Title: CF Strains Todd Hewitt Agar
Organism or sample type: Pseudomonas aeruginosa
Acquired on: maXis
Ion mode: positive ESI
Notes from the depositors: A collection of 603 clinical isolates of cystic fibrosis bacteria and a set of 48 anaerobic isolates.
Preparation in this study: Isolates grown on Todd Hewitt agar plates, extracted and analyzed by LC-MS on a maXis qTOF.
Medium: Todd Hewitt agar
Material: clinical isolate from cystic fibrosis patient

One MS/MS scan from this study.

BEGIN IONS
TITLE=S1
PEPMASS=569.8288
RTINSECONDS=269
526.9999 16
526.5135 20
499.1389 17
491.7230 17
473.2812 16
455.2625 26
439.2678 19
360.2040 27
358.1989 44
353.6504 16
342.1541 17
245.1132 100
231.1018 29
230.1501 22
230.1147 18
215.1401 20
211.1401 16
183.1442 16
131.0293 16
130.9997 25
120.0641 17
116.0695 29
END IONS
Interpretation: By mass alone: 120.0641 C4H10NO3+, 116.0695 C5H10NO2+.
